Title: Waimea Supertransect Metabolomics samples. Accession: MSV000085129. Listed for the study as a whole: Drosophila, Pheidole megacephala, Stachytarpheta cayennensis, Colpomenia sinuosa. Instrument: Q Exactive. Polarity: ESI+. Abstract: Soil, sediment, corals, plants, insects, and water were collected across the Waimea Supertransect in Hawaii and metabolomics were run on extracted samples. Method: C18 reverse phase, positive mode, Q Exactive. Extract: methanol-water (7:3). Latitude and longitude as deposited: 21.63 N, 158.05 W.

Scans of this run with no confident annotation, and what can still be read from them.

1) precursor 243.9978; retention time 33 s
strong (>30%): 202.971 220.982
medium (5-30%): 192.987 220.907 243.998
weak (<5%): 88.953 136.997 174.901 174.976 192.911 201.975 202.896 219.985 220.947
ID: Likely inorganic or metal-containing ion.

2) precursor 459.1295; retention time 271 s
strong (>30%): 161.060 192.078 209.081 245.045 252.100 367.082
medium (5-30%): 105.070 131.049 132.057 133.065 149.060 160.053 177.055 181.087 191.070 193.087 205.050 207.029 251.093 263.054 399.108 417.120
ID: [M+H]+ of C23H22O10; a weak lead is COc1cc(C2Oc3c(OC)cc4ccc(=O)oc4c3OC2COC(C)=O)cc(OC)c1O or something close to it.
Peaks:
- 105.070 = C8H9+
- 131.049 = C9H7O+
- 132.057 = C9H8O+•
- 133.065 = C9H9O+
- 149.060 = C9H9O2+
- 160.053 = C10H8O2+•
- 161.060 = C10H9O2+
- 177.055 = C10H9O3+
- 181.087 = C10H13O3+
- 191.070 = C11H11O3+
- 192.078 = C11H12O3+•
- 193.087 = C11H13O3+
- 205.050 = C11H9O4+
- 207.029 = C10H7O5+
- 209.081 = C11H13O4+
- 245.045 = C13H9O5+
- 251.093 = C13H15O5+
- 252.100 = C13H16O5+•
- 367.082 = C20H15O7+
- 399.108 = C21H19O8+
- 417.120 = C21H21O9+
Possible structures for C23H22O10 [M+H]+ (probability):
- COc1cc(C2Oc3c(OC)cc4ccc(=O)oc4c3OC2COC(C)=O)cc(OC)c1O: 35%
- COc1cc(C2Oc3c(c(OC)cc4ccc(=O)oc34)OC2COC(C)=O)cc(OC)c1O (in silico): 4%
- other: 61%

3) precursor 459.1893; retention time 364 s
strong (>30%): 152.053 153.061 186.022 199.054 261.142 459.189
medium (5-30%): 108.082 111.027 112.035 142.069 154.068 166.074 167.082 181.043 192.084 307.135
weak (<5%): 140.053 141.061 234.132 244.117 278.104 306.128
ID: Ranked ion formulas (unconfirmed): C23H31N4O2S2+ (score 0.21, explains 91%). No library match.

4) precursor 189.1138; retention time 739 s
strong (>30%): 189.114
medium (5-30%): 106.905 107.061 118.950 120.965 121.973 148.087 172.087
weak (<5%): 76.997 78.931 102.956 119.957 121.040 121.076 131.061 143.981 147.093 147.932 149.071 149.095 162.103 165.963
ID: The ion is C10H13N4+. A better scan would help confirm this.
Peaks:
- 107.061 = C6H7N2+
- 121.076 = C7H9N2+
- 131.061 = C8H7N2+
- 147.093 = C9H11N2+
- 148.087 = C8H10N3+
- 162.103 = C9H12N3+
- 172.087 = C10H10N3+
- 189.114 = C10H13N4+ precursor
